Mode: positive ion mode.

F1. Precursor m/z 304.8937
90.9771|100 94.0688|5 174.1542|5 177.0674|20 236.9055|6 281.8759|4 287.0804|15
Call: Likely inorganic or metal-containing ion. This scan alone may not settle the call. (p = 0.59). Retention time: 135 s.

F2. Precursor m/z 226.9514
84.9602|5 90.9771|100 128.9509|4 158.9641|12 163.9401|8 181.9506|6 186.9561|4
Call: Likely inorganic or metal-containing ion. (p = 0.80). Retention time: 132 s.

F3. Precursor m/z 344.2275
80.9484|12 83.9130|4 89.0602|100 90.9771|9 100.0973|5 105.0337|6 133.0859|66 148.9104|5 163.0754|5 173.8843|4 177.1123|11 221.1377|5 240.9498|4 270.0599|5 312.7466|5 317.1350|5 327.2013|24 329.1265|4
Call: Tentatively heptaethylene glycol, OCCOCCOCCOCCOCCOCCOCCO (C14H30O8, [M+NH4]+). This scan alone may not settle the call. (p = 0.62). Retention time: 131 s.
Peaks:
- 327.2013 = C14H31O8+ (NH3 lost)
- 177.1123 = C8H17O4+ (C6H17NO4 lost)
- 163.0754 = C10H11O2+ (C4H23NO6 lost)
- 133.0859 = C6H13O3+
- 105.0337 = C7H5O+
- 89.0602 = C4H9O2+
Ranked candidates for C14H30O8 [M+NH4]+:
- heptaethylene glycol, OCCOCCOCCOCCOCCOCCOCCO (62%)
- other (38%)

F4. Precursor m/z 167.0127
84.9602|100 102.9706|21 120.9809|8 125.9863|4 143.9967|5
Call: Likely inorganic or metal-containing ion. (p = 0.80). Retention time: 129 s.

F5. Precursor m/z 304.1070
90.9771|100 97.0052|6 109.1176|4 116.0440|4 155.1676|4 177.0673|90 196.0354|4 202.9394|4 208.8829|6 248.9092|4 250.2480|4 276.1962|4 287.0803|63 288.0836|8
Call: Ion formula probably C9H24NO6P2+. This ion alone may not settle the call. (p = 0.78). Retention time: 137 s.
Peaks:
- 287.0803 = C9H21O6P2+ (NH3 lost)
- 177.0673 = C7H14O3P+ (C2H10NO3P lost)
- 97.0052 = CH6O3P+

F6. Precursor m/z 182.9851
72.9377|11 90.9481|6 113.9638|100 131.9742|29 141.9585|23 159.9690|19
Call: Likely inorganic or metal-containing ion. (p = 0.80). Retention time: 138 s.

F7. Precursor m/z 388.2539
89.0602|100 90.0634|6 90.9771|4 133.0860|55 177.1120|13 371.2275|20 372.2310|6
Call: Likely Octaethylene glycol, OCCOCCOCCOCCOCCOCCOCCOCCO (C16H34O9, [M+NH4]+). Class: Organooxygen compounds. (p = 0.88). Retention time: 141 s.
Peaks:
- 371.2275 = C16H35O9+ (NH3 lost)
- 177.1120 = C8H17O4+ (piece *CCOCCOCCOCCO)
- 133.0860 = C6H13O3+ (piece *CCOCCOCCO)
- 89.0602 = C4H9O2+ (piece *CCOCCO)
Ranked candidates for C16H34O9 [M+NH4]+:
- Octaethylene glycol, OCCOCCOCCOCCOCCOCCOCCOCCO (88%)
- other (12%)

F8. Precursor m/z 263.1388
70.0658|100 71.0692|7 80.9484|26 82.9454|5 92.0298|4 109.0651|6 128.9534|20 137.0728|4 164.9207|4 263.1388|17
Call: [M+H]+ of C14H18N2O3; probably Prolylyphenylalanine, O=C(O)C(Cc1ccccc1)NC(=O)C1CCCN1 or a near isomer. Class: Carboxylic acids and derivatives. (p = 0.75). Retention time: 139 s.
Peaks:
- 263.1388 = C14H19N2O3+ precursor
- 109.0651 = C7H9O+ (C7H10N2O2 lost)
- 70.0658 = C4H8N+ (C10H11NO3 lost)
Ranked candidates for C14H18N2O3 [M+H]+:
- Prolylyphenylalanine, O=C(O)C(Cc1ccccc1)NC(=O)C1CCCN1 (75%)
- other (25%)

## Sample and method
Species: Homo sapiens
Instrument: Q Exactive
Study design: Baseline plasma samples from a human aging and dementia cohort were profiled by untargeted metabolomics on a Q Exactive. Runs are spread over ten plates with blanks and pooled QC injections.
Sample: material: blood plasma
Study: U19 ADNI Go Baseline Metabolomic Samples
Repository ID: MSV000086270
